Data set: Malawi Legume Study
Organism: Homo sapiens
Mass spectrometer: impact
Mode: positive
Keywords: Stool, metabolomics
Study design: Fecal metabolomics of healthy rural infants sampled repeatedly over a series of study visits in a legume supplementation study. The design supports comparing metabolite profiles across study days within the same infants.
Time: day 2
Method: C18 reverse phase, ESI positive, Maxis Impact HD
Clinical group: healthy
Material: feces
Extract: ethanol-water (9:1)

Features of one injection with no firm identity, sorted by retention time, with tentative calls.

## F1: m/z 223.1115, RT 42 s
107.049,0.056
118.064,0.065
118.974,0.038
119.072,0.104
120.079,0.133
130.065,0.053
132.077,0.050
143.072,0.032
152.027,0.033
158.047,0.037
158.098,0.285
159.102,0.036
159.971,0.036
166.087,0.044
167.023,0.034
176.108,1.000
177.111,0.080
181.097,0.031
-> No annotation.

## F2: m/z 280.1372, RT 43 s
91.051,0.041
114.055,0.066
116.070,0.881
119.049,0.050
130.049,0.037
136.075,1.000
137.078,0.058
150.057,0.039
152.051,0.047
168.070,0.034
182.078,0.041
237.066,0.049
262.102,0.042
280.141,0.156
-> By mass alone: 116.070 C5H10NO2+, 114.055 C5H8NO2+. Tentative formulas, best first: C15H22NO2S+ 0.37; C11H22NO7+ 0.17.

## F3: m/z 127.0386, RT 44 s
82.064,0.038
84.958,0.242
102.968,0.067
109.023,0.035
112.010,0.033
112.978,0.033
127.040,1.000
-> Likely inorganic or metal-containing ion. Confidence 0.80.

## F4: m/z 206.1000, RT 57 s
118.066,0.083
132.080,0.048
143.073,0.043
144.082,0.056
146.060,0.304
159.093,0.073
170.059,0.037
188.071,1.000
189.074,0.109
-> By mass alone: 144.082 C10H10N+, 118.066 C8H8N+.

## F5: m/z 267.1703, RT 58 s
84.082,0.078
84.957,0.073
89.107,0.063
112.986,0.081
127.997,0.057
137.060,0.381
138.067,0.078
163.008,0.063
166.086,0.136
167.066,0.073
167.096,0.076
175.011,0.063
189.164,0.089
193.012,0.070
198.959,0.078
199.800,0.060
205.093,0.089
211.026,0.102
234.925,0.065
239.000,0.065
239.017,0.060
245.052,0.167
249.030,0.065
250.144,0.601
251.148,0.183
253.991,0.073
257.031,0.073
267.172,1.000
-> C14H23N2O3+; most likely C14H22N2O3 as [M+H]+. No structure assigned.

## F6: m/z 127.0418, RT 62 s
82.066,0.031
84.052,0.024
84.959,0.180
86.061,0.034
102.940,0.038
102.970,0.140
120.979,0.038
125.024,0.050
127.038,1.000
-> Unassigned.

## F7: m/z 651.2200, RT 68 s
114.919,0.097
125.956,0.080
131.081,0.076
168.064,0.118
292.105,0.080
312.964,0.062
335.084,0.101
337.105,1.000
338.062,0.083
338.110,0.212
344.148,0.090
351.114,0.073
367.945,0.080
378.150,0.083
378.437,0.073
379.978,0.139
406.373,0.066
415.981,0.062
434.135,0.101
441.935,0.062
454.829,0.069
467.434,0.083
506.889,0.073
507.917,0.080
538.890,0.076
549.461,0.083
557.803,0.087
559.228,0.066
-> Likely Diethylene glycol dibenzoate, O=C(OCCOCCOC(=O)c1ccccc1)c1ccccc1 (C18H18O5, [2M+Na]+). This ion alone may not settle the call. Confidence 0.73.

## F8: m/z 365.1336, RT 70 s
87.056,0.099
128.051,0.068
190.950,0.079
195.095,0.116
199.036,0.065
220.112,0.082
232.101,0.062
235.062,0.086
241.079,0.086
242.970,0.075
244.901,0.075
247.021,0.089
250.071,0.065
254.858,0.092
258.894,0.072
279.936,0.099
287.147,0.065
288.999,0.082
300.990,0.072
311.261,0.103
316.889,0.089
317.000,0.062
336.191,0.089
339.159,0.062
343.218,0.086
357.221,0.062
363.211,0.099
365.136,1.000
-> Best ion formula, uncertain: C20H22NaO5+. This ion alone may not settle the call.

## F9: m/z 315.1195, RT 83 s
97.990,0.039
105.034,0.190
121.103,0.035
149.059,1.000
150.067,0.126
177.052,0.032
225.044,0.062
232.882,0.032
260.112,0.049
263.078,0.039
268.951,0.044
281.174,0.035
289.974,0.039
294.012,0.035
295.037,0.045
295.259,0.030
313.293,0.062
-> Tentative formulas, best first: C13H19N2O7+ 0.12.

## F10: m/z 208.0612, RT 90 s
125.986,0.039
143.975,0.036
144.016,0.031
144.042,0.049
148.040,0.044 <C8H6NO2+ (loss of C2H4O2)>
149.059,0.064 <C9H9O2+ (loss of CHNO2)>
150.067,0.037
162.056,1.000 <C9H8NO2+ (loss of CH2O2)>
163.058,0.065
165.060,0.031
190.049,0.258 <C10H8NO3+ (loss of H2O)>
208.061,0.231 <precursor>
-> C10H10NO4+; most likely C10H9NO4 as [M+H]+. No structure assigned. This scan alone may not settle the call. Confidence 0.91.

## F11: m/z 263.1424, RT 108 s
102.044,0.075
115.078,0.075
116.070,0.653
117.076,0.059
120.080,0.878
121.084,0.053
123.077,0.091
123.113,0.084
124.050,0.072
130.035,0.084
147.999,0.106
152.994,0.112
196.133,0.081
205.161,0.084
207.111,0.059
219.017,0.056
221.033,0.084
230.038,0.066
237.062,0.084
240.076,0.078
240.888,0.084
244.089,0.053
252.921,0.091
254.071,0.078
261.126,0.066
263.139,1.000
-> By mass alone: 116.070 C5H10NO2+. Tentative formulas, best first: C11H23N2O3S+ 0.13.

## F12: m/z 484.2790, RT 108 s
116.072,0.072 <C5H10NO2+>
140.072,0.131 <C7H10NO2+>
143.118,0.082 <C7H15N2O+>
166.185,0.082
167.078,0.072
171.120,0.108
172.116,0.082
186.081,0.077
195.990,0.082
199.113,0.072 <C14H15O+>
211.113,0.093 <C15H15O+>
213.125,1.000
214.096,0.093
214.142,0.082
235.084,0.080 <C10H11N4O3+>
237.123,0.072 <C12H17N2O3+>
241.975,0.085
285.955,0.100
314.172,0.208 <C14H24N3O5+>
315.181,0.116 <C16H27O6+>
321.206,0.069
337.105,0.077
340.710,0.082
384.055,0.072
386.204,0.069 <C16H28N5O6+ (loss of C6H10O)>
464.985,0.093
473.332,0.075
484.279,0.126 <precursor>
-> C22H38N5O7+; most likely C22H37N5O7 as [M+H]+. No structure assigned. This scan alone may not settle the call. Confidence 0.79.

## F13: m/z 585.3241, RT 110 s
126.058,0.072
171.114,0.193
179.114,0.045 <C5H15N4O3+>
199.104,0.079 <C4H15N4O5+>
217.118,0.386 <C9H17N2O4+>
221.069,0.050
230.987,0.047
244.045,0.048
301.168,0.052
314.170,1.000 <C14H24N3O5+>
315.170,0.186 <C18H23N2O3+>
316.190,0.070 <C19H26NO3+>
322.887,0.048
379.822,0.048
381.736,0.047
385.206,0.136
386.160,0.048
407.056,0.050
408.813,0.073
415.214,0.123
416.234,0.115 <C14H34N5O9+>
425.212,0.057
459.927,0.047
509.359,0.054
510.748,0.048
578.310,0.064
582.950,0.048
585.322,0.562 <precursor>
-> C26H45N6O9+; most likely C26H44N6O9 as [M+H]+. No structure assigned. This scan alone may not settle the call. Confidence 0.90.
Possible structures for C26H44N6O9 [M+H]+ (probability): CC(N)C(=O)NC(C(=O)NC(C(=O)N1CCCC1C(=O)N1CCCC1C(=O)NC(C(=O)O)C(C)O)C(C)O)C(C)C (in silico) 0.12 | other 0.88

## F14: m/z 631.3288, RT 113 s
127.040,0.099 <C6H7O3+>
148.062,0.074
159.113,0.217 <C7H15N2O2+>
171.148,0.096
187.111,0.214
188.112,0.059
201.128,0.135 <C14H17O+>
244.140,0.071 <C9H18N5O3+>
245.113,1.000
246.110,0.103 <C9H16N3O5+>
247.124,0.062 <C17H15N2+>
270.990,0.074
286.190,0.108 <C17H24N3O+>
302.889,0.084
311.112,0.059
316.095,0.064
346.158,0.177
366.025,0.079
385.052,0.062
387.218,0.202
388.227,0.118
388.975,0.071
394.276,0.059
408.093,0.094
454.557,0.062
469.025,0.113
534.037,0.067
631.329,0.468 <precursor>
-> C27H47N6O11+; most likely C27H46N6O11 as [M+H]+. No structure assigned. This scan alone may not settle the call. Confidence 0.71.

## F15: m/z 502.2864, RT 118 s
116.070,0.330 <C5H10NO2+>
159.114,0.478 <C7H15N2O2+>
160.123,0.087
181.100,0.090
187.110,0.583
201.121,0.201
213.159,0.087
216.840,0.093
217.123,0.177 <C14H17O2+>
220.105,0.093 <C6H14N5O4+>
241.154,0.096 <C12H21N2O3+>
249.954,0.090
270.136,0.096
281.144,0.090 <C9H21N4O6+>
283.140,0.087
286.180,0.195
316.178,0.129 <C15H26NO6+>
369.133,0.090
381.970,0.090
387.220,1.000
388.222,0.138
389.194,0.090
409.127,0.087
410.181,0.129
420.226,0.105 <C20H30N5O5+ (loss of C2H10O3)>
441.196,0.105
490.114,0.120
502.287,0.499 <precursor>
-> C22H40N5O8+; most likely C22H39N5O8 as [M+H]+. No structure assigned. Class: Carboxylic acids and derivatives. This scan alone may not settle the call. Confidence 0.86.
Possible structures for C22H39N5O8 [M+H]+ (probability): CC(C)C(NC(=O)C(N)CO)C(=O)NC(C(=O)NC(C(=O)N1CCCC1C(=O)O)C(C)O)C(C)C 0.27 | other 0.73

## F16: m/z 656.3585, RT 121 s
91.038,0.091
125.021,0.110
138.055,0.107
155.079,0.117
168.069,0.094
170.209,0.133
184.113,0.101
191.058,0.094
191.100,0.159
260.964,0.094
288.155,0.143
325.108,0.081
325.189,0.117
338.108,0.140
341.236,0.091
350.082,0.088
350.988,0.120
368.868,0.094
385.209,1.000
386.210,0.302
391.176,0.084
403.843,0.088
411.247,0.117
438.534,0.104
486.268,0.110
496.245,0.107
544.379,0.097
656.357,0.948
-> By mass alone: 91.038 C3H7O3+.

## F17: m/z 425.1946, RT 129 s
81.895,0.119
102.054,0.070
116.069,0.197
120.080,0.180 <C8H10N+>
150.077,0.085
152.068,0.078
170.078,0.085
174.094,0.097
176.060,0.085
186.091,0.119 <C12H12NO+>
199.106,0.095
202.086,0.073 <C12H12NO2+>
237.045,0.141
242.104,0.138 <C12H12N5O+>
246.106,0.097
248.141,0.092
263.136,0.092
264.128,0.155
265.129,0.221 <C12H17N4O3+>
266.132,0.119
272.940,0.083
309.957,0.073
341.142,0.165
342.154,0.107 <C17H20N5O3+ (loss of C4H5NO)>
389.169,1.000
390.175,0.160
407.182,0.420 <C21H23N6O3+ (loss of H2O)>
425.199,0.320
-> Best ion formula, uncertain: C21H25N6O4+. This scan alone may not settle the call. Confidence 0.74.

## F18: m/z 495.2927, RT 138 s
88.037,0.054
126.054,0.058
144.067,0.062 <C6H10NO3+>
145.065,0.056 <C10H9O+>
147.041,0.151 <C4H7N2O4+>
149.057,0.062
155.130,0.058 <C7H15N4+>
178.102,0.056
204.103,0.139 <C12H14NO2+>
205.101,0.066 <C16H13+>
206.117,0.093 <C12H16NO2+>
225.089,0.056
226.099,0.077
229.157,0.058
251.070,0.106 <C16H11O3+>
257.088,0.070
274.149,0.079
275.174,0.101 <C16H23N2O2+>
291.062,0.066
291.120,0.072
304.996,0.062
314.174,0.087 <C19H24NO3+>
316.172,0.060 <C22H22NO+>
343.878,0.083
421.235,0.066
425.224,0.056
493.290,0.180
495.297,1.000
-> C28H39N4O4+; most likely C28H38N4O4 as [M+H]+. No structure assigned. This scan alone may not settle the call. Confidence 0.72.
Possible structures for C28H38N4O4 [M+H]+ (probability): O=C1CC(c2ccc(O)cc2)NCCCNCCCCN(C(=O)C=Cc2ccc(O)cc2)CCCN1 0.20 | other 0.80

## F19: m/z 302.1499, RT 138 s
93.072,0.058
115.052,0.111
116.067,0.080
125.067,0.043
130.064,0.142 <C9H8N+>
132.080,0.300 <C9H10N+>
133.082,0.051
142.066,0.045 <C10H8N+>
142.125,0.095
159.093,0.924
160.091,0.060
161.098,0.053
163.110,0.045
170.061,0.247 <C11H8NO+>
171.070,0.064
187.092,0.043
189.072,0.074
201.020,0.068
204.006,0.047
205.016,0.043
205.906,0.054
235.966,0.045
275.086,0.049
283.168,0.053
285.124,1.000 <C16H17N2O3+ (loss of NH3)>
285.793,0.084
286.124,0.140
302.149,0.389 <precursor>
-> [M+H]+ of C16H19N3O3; probably trp-pro, NC(Cc1c[nH]c2ccccc12)C(=O)N1CCCC1C(=O)O or a near isomer. Class: Carboxylic acids and derivatives. Confidence 0.74.
Possible structures for C16H19N3O3 [M+H]+ (probability): trp-pro, NC(Cc1c[nH]c2ccccc12)C(=O)N1CCCC1C(=O)O 0.45 | NC(Cc1cc2ccccc2[nH]1)C(=O)N1CCCC1C(=O)O 0.03 | other 0.52
